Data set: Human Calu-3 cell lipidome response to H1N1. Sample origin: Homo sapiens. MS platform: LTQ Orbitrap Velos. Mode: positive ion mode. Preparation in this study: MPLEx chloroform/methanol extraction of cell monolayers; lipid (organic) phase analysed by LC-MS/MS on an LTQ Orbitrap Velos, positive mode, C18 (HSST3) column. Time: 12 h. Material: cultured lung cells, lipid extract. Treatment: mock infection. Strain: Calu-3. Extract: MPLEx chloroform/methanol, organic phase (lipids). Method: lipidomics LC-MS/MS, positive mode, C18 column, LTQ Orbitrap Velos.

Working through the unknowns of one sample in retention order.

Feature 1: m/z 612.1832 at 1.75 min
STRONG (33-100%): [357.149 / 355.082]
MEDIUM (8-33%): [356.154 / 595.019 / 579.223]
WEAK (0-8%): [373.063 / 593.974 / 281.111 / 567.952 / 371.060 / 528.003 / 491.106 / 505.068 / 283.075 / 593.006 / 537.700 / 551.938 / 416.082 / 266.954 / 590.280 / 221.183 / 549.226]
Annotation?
Likely siloxane background ion. This scan alone may not settle the call. (p = 0.93)

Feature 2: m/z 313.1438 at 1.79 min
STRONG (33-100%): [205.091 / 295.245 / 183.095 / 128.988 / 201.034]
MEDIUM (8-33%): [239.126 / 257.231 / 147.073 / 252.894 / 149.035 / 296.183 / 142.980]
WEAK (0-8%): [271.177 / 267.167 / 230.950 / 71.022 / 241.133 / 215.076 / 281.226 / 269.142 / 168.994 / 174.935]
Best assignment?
Best ion formula, uncertain: C19H21O4+. This scan alone may not settle the call. Much of the strong signal is not assigned to this ion.

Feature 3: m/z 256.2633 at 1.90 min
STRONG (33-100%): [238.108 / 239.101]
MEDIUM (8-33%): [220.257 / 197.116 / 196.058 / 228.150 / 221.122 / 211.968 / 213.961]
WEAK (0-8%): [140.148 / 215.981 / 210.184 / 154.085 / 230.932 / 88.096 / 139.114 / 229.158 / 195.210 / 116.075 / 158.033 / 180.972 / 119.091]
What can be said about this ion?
Best ion formula, uncertain: C16H34NO+. This scan alone may not settle the call. Much of the strong signal is not assigned to this ion.

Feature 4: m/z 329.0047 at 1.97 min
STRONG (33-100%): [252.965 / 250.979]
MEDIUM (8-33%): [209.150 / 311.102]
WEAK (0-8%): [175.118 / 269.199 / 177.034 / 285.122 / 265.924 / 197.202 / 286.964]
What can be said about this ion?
Candidate ion formulas, none certain: C15H9N2O3S2+, score 0.38.

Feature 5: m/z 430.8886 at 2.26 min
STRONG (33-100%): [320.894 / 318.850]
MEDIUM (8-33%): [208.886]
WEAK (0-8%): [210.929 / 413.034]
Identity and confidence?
Likely inorganic or metal-containing ion. This scan alone may not settle the call. (p = 0.78)

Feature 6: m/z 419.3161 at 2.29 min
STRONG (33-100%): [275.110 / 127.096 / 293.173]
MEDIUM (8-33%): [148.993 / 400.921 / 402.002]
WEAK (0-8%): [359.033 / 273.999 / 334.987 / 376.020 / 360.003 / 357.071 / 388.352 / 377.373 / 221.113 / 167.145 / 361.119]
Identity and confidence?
Composition C26H43O4+; not identified further. This scan alone may not settle the call. Much of the strong signal is not assigned to this ion.

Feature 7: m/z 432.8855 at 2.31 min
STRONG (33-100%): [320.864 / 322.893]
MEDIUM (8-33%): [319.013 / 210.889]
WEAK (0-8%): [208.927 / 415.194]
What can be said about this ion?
Likely inorganic or metal-containing ion. (p = 0.80)

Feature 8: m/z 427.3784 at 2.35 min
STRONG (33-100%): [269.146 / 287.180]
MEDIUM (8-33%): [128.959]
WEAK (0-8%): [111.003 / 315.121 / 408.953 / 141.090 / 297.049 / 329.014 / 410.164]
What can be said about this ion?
Composition C26H51O4+; not identified further. This scan alone may not settle the call. Much of the strong signal is not assigned to this ion.

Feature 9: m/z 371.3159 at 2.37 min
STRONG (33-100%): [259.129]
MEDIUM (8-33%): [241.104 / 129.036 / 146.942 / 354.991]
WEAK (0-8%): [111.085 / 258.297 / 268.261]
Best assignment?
Composition C22H43O4+; not identified further. This scan alone may not settle the call. Much of the strong signal is not assigned to this ion.

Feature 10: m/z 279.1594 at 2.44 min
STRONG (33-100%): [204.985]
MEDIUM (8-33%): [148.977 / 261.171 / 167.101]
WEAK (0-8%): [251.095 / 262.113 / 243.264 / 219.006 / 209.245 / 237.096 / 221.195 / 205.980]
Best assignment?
Best ion formula, uncertain: C16H23O4+. This scan alone may not settle the call. Much of the strong signal is not assigned to this ion.

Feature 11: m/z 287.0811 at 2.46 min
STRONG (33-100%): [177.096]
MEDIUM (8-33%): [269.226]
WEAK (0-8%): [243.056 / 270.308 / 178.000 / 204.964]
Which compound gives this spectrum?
Candidate ion formulas, none certain: C9H21O6P2+, score 0.09.

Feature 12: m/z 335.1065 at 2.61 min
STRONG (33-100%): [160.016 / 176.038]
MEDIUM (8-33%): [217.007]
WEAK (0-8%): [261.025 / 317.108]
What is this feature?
Likely Penicillin G, CC1(C)SC2C(NC(=O)Cc3ccccc3)C(=O)N2C1C(=O)O or a close isomer (C16H18N2O4S, [M+H]+). Class: Peptidomimetics. This scan alone may not settle the call. (p = 0.86).
Assigned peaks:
m/z 176.038 C6H10NO3S+
Candidates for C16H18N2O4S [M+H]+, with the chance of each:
Penicillin G, CC1(C)SC2C(NC(=O)Cc3ccccc3)C(=O)N2C1C(=O)O 0.86
something else 0.14

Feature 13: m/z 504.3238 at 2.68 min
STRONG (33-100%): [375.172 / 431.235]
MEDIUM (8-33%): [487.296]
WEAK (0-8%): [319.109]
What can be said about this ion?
Best ion formula, uncertain: C29H47NO4P+. (p = 0.59).
Assigned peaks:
m/z 487.296 C29H44O4P+
m/z 431.235 C25H36O4P+
m/z 375.172 C21H28O4P+
m/z 319.109 C17H20O4P+
Candidates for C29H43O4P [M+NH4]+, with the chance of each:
CC(C)(C)c1cc2c(c(C(C)(C)C)c1)OP(=O)(O)Oc1c(cc(C(C)(C)C)cc1C(C)(C)C)C2 0.29
something else 0.71

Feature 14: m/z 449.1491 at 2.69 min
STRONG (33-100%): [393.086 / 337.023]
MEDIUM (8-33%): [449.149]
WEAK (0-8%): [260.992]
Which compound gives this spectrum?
Best ion formula, uncertain: C19H31O8P2+. This scan alone may not settle the call. (p = 0.71).
Assigned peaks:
m/z 449.149 C19H31O8P2+ precursor
m/z 393.086 C15H23O8P2+
m/z 337.023 C11H15O8P2+
m/z 260.992 C5H11O8P2+
Candidates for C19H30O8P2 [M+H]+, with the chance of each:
CC(C)(C)c1ccc(OP2(=O)OCC3(COP(=O)(O)OC3)CO2)c(C(C)(C)C)c1 0.32
something else 0.68

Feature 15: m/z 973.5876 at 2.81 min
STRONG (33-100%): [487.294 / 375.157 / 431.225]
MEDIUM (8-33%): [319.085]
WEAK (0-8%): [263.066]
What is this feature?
Best ion formula, uncertain: C58H87O8P2+. This scan alone may not settle the call. (p = 0.82).
Assigned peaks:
m/z 487.294 C22H49O7P2+
m/z 319.085 C13H21O5P2+

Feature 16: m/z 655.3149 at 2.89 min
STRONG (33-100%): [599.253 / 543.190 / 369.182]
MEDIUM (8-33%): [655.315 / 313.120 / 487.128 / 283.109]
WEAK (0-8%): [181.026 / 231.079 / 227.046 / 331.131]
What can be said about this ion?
Losses from the precursor: C4H8 to 599.253. Candidate ion formulas, none certain: C40H44N2NaO5+, score 0.51. If right, neutral C40H44N2O5, [M+Na]+. Assuming C40H44N2NaO5+: fragment formulas: 599.253 C36H36N2NaO5+, 543.190 C32H28N2NaO5+, 487.128 C28H20N2NaO5+, 181.026 C10H6NaO2+.

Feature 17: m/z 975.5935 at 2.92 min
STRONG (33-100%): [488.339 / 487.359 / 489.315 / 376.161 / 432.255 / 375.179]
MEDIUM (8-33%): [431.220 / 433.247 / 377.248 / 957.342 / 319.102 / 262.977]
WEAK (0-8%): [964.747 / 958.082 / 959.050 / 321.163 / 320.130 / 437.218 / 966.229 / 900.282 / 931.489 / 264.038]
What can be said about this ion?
Best ion formula, uncertain: C58H87O8P2+. The selected precursor is its M+2 isotope peak. (p = 0.58)

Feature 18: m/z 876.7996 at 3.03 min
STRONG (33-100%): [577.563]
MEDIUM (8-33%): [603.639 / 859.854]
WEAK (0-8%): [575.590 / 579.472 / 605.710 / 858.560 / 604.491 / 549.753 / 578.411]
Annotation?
Composition C55H106NO6+; not identified further. This scan alone may not settle the call.

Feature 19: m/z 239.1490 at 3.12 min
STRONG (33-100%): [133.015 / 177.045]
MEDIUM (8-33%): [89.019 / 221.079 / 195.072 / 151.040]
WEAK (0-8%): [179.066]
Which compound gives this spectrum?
Composition C10H23O6+; not identified further. This scan alone may not settle the call. Much of the strong signal is not assigned to this ion.

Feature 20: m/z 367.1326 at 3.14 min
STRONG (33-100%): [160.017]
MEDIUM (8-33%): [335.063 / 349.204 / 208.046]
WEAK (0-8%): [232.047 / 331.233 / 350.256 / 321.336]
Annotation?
Tentatively COC(=O)C(NC(=O)Cc1ccccc1)C1NC(C(=O)O)C(C)(C)S1 (C17H22N2O5S, [M+H]+). This scan alone may not settle the call. (p = 0.67).
Candidates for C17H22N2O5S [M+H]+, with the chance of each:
COC(=O)C(NC(=O)Cc1ccccc1)C1NC(C(=O)O)C(C)(C)S1 0.67
something else 0.33

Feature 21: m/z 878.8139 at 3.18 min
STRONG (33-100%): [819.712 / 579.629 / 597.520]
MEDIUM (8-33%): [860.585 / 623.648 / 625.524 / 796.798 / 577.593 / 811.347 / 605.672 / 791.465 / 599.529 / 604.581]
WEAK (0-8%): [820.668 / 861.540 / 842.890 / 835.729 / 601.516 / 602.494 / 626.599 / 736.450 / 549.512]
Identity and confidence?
Best ion formula, uncertain: C55H108NO6+. This scan alone may not settle the call.

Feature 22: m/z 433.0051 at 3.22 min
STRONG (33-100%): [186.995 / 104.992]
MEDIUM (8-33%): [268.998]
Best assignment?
Probably not a sample metabolite as such: salt cluster ion, C10H15O10Na6+. (p = 0.87)
